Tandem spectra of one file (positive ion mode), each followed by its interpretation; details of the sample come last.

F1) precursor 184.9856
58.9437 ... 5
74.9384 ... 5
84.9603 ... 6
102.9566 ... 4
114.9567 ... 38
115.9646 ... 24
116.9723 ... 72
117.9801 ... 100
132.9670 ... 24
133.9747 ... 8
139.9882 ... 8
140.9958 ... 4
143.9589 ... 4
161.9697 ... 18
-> Likely inorganic or metal-containing ion. RT = 5.2 min

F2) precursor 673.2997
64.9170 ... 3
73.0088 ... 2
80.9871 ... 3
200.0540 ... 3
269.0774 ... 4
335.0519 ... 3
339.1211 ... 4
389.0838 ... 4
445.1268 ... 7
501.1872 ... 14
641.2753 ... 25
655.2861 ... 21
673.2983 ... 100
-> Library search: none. Formula candidates: C37H44F3O8+ 0.77; C34H45N2O12+ 0.20. If right, neutral C37H43F3O8, [M+H]+. Assuming C37H44F3O8+: fragments: 655.2861 C37H42F3O7+, 641.2753 C36H40F3O7+, 501.1872 C28H28F3O5+, 445.1268 C24H20F3O5+, 73.0088 C3H2FO+. Neutral losses: CH4O to 641.2753. RT = 5.3 min

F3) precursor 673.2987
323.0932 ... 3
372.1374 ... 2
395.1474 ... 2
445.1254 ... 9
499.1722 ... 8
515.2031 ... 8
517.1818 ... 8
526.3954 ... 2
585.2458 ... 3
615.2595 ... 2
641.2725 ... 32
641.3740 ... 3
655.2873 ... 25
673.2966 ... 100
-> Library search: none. Formula candidates: C34H45N2O12+ 0.41. Neutral losses: H2O to 655.2873, CH4O to 641.2725. RT = 5.1 min

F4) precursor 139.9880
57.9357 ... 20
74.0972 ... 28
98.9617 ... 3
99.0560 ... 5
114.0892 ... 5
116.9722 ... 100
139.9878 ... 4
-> Likely inorganic or metal-containing ion. A better scan would help confirm this. RT = 5.1 min

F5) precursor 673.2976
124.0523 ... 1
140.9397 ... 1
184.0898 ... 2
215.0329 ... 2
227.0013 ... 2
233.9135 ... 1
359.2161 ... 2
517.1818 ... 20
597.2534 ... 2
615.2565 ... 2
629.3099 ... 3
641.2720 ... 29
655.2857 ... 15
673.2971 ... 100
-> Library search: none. No formula scored well. Neutral losses: H2O to 655.2857, CH4O to 641.2720. RT = 5.0 min

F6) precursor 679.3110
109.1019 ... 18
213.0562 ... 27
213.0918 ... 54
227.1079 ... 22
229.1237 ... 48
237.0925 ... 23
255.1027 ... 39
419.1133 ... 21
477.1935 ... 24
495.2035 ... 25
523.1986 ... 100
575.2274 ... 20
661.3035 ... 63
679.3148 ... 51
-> Likely formula C38H46O11 ([M+H]+, ion C38H47O11+). Class: Benzopyrans. RT = 5.0 min.
Ranked candidates for C38H46O11 [M+H]+: CC(=CCC12OC(C)(C)C3CC(C=C4C(=O)c5c(O)c6c(c(CC(O)C(C)(C)O)c5OC431)OC(C)(CC=CC(C)(C)O)C=C6)C2=O)OC=O (0.19); other (0.81)
Annotated peaks: 109.1019 = C8H13+; 213.0562 = C13H9O3+; 213.0918 = C14H13O2+; 227.1079 = C15H15O2+; 229.1237 = C15H17O2+; 237.0925 = C16H13O2+; 255.1027 = C16H15O3+; 419.1133 = C24H19O7+; 477.1935 = C28H29O7+; 495.2035 = C28H31O8+ (C10H16O3 lost); 523.1986 = C29H31O9+ (C9H16O2 lost); 575.2274 = C33H35O9+ (C5H12O2 lost); 661.3035 = C38H45O10+ (H2O lost); 679.3148 = C38H47O11+ precursor

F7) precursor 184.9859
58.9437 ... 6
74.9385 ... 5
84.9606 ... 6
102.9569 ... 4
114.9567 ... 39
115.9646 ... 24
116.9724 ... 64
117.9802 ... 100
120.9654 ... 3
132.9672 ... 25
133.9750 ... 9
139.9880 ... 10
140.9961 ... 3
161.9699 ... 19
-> Likely inorganic or metal-containing ion. RT = 5.3 min

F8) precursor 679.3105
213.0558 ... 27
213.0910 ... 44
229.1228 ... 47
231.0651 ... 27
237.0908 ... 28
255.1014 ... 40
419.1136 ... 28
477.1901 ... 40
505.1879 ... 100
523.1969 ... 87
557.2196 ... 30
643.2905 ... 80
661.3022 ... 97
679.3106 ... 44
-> Likely formula C38H46O11 ([M+H]+, ion C38H47O11+). Class: Benzopyrans. RT = 5.0 min.
Ranked candidates for C38H46O11 [M+H]+: CC(=CCC12OC(C)(C)C3CC(C=C4C(=O)c5c(O)c6c(c(CC(O)C(C)(C)O)c5OC431)OC(C)(CC=CC(C)(C)O)C=C6)C2=O)OC=O (0.19); other (0.81)
Annotated peaks: 213.0558 = C13H9O3+; 213.0910 = C14H13O2+; 229.1228 = C15H17O2+; 231.0651 = C13H11O4+; 237.0908 = C16H13O2+; 255.1014 = C16H15O3+; 419.1136 = C24H19O7+; 477.1901 = C28H29O7+; 505.1879 = C29H29O8+ (C9H18O3 lost); 523.1969 = C29H31O9+ (C9H16O2 lost); 643.2905 = C38H43O9+ (2 H2O lost); 661.3022 = C38H45O10+ (H2O lost); 679.3106 = C38H47O11+ precursor

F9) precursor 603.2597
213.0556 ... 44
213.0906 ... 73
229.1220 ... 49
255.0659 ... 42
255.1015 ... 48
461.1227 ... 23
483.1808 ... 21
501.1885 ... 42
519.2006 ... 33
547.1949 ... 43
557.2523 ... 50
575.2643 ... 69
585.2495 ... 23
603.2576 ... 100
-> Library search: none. Formula candidates: C28H44O12P+ 0.22. Neutral losses: H2O to 585.2495, CO to 575.2643. RT = 5.0 min

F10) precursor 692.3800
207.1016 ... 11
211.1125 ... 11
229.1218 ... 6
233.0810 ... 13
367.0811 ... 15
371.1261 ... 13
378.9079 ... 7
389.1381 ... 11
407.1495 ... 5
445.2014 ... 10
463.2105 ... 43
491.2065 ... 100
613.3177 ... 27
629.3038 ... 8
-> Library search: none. Formula candidates: C40H54NO9+ 0.25. RT = 5.2 min

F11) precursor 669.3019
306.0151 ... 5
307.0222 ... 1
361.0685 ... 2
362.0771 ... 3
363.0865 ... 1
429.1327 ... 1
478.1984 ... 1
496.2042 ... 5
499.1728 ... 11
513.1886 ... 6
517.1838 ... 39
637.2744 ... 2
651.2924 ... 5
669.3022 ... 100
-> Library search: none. Formula candidates: C35H45N2O11+ 0.25. Neutral losses: H2O to 651.2924. RT = 5.1 min

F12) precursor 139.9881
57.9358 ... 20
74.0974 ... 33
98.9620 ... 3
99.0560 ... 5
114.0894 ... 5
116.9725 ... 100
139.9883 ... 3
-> Likely inorganic or metal-containing ion. A better scan would help confirm this. RT = 5.3 min

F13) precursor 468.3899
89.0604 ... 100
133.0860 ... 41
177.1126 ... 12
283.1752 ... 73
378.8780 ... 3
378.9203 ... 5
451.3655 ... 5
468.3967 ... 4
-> Likely formula C24H50O7 ([M+NH4]+, ion C24H54NO7+). RT = 5.3 min.
Ranked candidates for C24H50O7 [M+NH4]+: Hexaethylene glycol monododecyl ether, CCCCCCCCCCCCOCCOCCOCCOCCOCCOCCO (0.21); CCCCCCCCCCC(C)OCCOCCOCCOCCOCCOCCO (in silico) (0.05); other (0.74)
Annotated peaks: 283.1752 = C12H27O7+ (C12H27N lost); 451.3655 = C24H51O7+ (NH3 lost)

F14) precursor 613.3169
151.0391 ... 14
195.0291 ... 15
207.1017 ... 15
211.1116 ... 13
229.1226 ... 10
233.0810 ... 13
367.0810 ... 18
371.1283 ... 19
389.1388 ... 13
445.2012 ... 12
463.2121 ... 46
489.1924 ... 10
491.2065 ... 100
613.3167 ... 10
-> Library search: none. Formula candidates: C38H45O7+ 0.36. RT = 5.1 min

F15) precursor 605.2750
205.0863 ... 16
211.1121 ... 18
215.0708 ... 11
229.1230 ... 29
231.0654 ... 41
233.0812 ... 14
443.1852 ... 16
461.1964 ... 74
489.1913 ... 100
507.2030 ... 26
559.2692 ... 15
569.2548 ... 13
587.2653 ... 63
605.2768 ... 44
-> Tentative composition C35H41O9+. RT = 5.0 min.
Annotated peaks: 205.0863 = C12H13O3+; 211.1121 = C15H15O+; 215.0708 = C13H11O3+; 229.1230 = C15H17O2+; 231.0654 = C13H11O4+; 233.0812 = C13H13O4+; 443.1852 = C28H27O5+ (C7H14O4 lost); 461.1964 = C28H29O6+ (C7H12O3 lost); 489.1913 = C29H29O7+ (C6H12O2 lost); 507.2030 = C29H31O8+ (C6H10O lost); 559.2692 = C34H39O7+ (CH2O2 lost); 569.2548 = C35H37O7+ (2 H2O lost); 587.2653 = C35H39O8+ (H2O lost); 605.2768 = C35H41O9+ precursor

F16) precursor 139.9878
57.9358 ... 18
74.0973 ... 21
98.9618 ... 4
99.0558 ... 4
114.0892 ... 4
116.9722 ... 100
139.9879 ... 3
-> Likely inorganic or metal-containing ion. A better scan would help confirm this. RT = 5.2 min

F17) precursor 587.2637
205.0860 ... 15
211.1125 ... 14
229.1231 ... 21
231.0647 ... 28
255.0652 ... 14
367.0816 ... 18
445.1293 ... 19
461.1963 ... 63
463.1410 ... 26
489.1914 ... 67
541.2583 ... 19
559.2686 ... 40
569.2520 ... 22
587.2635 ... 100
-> Tentative composition C35H39O8+. RT = 5.0 min.
Annotated peaks: 205.0860 = C12H13O3+; 211.1125 = C15H15O+; 229.1231 = C15H17O2+; 231.0647 = C13H11O4+; 255.0652 = C15H11O4+; 367.0816 = C20H15O7+; 445.1293 = C26H21O7+ (C9H18O lost); 461.1963 = C28H29O6+ (C7H10O2 lost); 463.1410 = C26H23O8+ (C9H16 lost); 489.1914 = C29H29O7+ (C6H10O lost); 541.2583 = C34H37O6+ (CH2O2 lost); 559.2686 = C34H39O7+ (CO lost); 569.2520 = C35H37O7+ (H2O lost); 587.2635 = C35H39O8+ precursor

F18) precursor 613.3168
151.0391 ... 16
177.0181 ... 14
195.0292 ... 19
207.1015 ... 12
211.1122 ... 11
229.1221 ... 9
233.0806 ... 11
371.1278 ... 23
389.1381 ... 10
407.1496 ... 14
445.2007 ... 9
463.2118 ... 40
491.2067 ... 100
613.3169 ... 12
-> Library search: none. Formula candidates: C38H45O7+ 0.38. RT = 5.1 min

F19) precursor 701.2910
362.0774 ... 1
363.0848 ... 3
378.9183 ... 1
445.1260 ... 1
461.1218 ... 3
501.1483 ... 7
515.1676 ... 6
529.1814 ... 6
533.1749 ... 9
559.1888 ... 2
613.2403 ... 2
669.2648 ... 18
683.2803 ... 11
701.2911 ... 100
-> Tentative composition C38H46NaO11+. Another ion of the same compound would help confirm this. RT = 5.0 min

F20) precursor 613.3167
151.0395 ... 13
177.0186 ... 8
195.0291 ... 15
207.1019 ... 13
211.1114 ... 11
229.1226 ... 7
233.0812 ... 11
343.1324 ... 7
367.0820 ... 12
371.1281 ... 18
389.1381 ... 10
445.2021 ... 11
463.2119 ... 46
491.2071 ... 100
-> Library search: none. Formula candidates: C38H45O7+ 0.37. RT = 5.1 min

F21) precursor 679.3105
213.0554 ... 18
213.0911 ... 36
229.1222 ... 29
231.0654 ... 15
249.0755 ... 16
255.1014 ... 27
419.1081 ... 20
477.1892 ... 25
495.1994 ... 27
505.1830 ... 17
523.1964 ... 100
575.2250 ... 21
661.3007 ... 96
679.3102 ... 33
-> Likely formula C38H46O11 ([M+H]+, ion C38H47O11+). Class: Benzopyrans. RT = 5.1 min.
Ranked candidates for C38H46O11 [M+H]+: CC(=CCC12OC(C)(C)C3CC(C=C4C(=O)c5c(O)c6c(c(CC(O)C(C)(C)O)c5OC431)OC(C)(CC=CC(C)(C)O)C=C6)C2=O)OC=O (0.19); other (0.81)
Annotated peaks: 213.0554 = C13H9O3+; 213.0911 = C14H13O2+; 229.1222 = C15H17O2+; 231.0654 = C13H11O4+; 249.0755 = C13H13O5+; 255.1014 = C16H15O3+; 477.1892 = C28H29O7+; 523.1964 = C29H31O9+ (C9H16O2 lost); 661.3007 = C38H45O10+ (H2O lost); 679.3102 = C38H47O11+ precursor

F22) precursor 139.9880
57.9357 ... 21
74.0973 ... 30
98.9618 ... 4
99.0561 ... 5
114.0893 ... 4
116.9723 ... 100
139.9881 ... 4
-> Likely inorganic or metal-containing ion. A better scan would help confirm this. RT = 5.3 min

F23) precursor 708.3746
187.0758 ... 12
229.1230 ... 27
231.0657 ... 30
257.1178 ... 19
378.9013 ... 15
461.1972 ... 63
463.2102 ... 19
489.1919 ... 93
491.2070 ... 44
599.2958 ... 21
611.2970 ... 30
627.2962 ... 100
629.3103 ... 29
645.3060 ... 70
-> Tentative composition C40H54NO10+. RT = 5.2 min.
Annotated peaks: 187.0758 = C12H11O2+; 229.1230 = C15H17O2+; 231.0657 = C13H11O4+; 257.1178 = C16H17O3+; 461.1972 = C28H29O6+; 463.2102 = C28H31O6+; 489.1919 = C29H29O7+; 491.2070 = C29H31O7+; 627.2962 = C38H43O8+ (C2H11NO2 lost); 629.3103 = C38H45O8+ (C2H9NO2 lost); 645.3060 = C38H45O9+ (C2H9NO lost)

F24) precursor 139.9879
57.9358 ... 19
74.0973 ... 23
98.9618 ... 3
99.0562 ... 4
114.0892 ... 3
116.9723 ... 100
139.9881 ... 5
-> Likely inorganic or metal-containing ion. A better scan would help confirm this. RT = 5.2 min

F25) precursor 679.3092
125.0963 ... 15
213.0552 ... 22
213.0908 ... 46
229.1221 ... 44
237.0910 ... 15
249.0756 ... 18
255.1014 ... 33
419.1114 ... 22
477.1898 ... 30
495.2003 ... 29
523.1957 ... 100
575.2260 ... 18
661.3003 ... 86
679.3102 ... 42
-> Likely formula C38H46O11 ([M+H]+, ion C38H47O11+). RT = 5.1 min.
Ranked candidates for C38H46O11 [M+H]+: CC(=CCC12OC(C)(C)C3CC(C=C4C(=O)c5c(O)c6c(c(CC(O)C(C)(C)O)c5OC431)OC(C)(CC=CC(C)(C)O)C=C6)C2=O)OC=O (0.19); other (0.81)
Annotated peaks: 125.0963 = C8H13O+; 213.0552 = C13H9O3+; 213.0908 = C14H13O2+; 229.1221 = C15H17O2+; 237.0910 = C16H13O2+; 249.0756 = C13H13O5+; 255.1014 = C16H15O3+; 419.1114 = C24H19O7+; 477.1898 = C28H29O7+; 495.2003 = C28H31O8+ (C10H16O3 lost); 523.1957 = C29H31O9+ (C9H16O2 lost); 575.2260 = C33H35O9+ (C5H12O2 lost); 661.3003 = C38H45O10+ (H2O lost); 679.3102 = C38H47O11+ precursor

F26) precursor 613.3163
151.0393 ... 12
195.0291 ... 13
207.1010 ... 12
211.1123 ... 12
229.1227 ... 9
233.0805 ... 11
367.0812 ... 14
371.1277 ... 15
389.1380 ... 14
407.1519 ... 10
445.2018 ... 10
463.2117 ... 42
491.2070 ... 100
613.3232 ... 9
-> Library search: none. Formula candidates: C38H45O7+ 0.40. RT = 5.2 min

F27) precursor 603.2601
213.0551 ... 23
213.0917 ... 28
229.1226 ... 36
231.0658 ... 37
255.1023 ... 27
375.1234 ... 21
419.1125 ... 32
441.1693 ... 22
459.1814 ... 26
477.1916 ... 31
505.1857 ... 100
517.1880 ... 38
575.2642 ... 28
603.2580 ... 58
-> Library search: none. Formula candidates: C35H39O9+ 0.61. If right, neutral C35H38O9, [M+H]+. Assuming C35H39O9+: fragment formulas: 575.2642 C34H39O8+, 517.1880 C30H29O8+, 505.1857 C29H29O8+, 477.1916 C28H29O7+, 459.1814 C28H27O6+, 441.1693 C28H25O5+, 419.1125 C24H19O7+, 375.1234 C23H19O5+, 255.1023 C16H15O3+, 231.0658 C13H11O4+, 229.1226 C15H17O2+, 213.0917 C14H13O2+, 213.0551 C13H9O3+. Neutral losses: CO to 575.2642. RT = 5.3 min

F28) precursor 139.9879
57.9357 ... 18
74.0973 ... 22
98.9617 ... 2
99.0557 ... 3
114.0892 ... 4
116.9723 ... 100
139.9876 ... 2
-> Likely inorganic or metal-containing ion. A better scan would help confirm this. RT = 5.1 min

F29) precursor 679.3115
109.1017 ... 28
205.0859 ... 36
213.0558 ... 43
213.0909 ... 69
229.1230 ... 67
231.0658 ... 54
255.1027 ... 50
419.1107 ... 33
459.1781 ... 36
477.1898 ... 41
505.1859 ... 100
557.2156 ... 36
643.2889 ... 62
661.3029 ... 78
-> Likely formula C38H46O11 ([M+H]+, ion C38H47O11+). Class: Benzopyrans. RT = 5.0 min.
Ranked candidates for C38H46O11 [M+H]+: CC(=CCC12OC(C)(C)C3CC(C=C4C(=O)c5c(O)c6c(c(CC(O)C(C)(C)O)c5OC431)OC(C)(CC=CC(C)(C)O)C=C6)C2=O)OC=O (0.19); other (0.81)
Annotated peaks: 109.1017 = C8H13+; 205.0859 = C12H13O3+; 213.0558 = C13H9O3+; 213.0909 = C14H13O2+; 229.1230 = C15H17O2+; 231.0658 = C13H11O4+; 255.1027 = C16H15O3+; 477.1898 = C28H29O7+; 505.1859 = C29H29O8+ (C9H18O3 lost); 643.2889 = C38H43O9+ (2 H2O lost); 661.3029 = C38H45O10+ (H2O lost)

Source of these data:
Sample origin: Garcinia hanburyi
Mass spectrometer: Q Exactive
Preparation in this study: Leaves extracted with 100% ethyl acetate, C18 solid phase extraction, reverse phase C18 LC-MS on Q Exactive, positive electrospray ionization.
Method: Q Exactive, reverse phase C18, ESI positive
Material: leaves
Extract: ethyl acetate (100%)
Dataset: sdiv ecometabolomics toydataset
Accession: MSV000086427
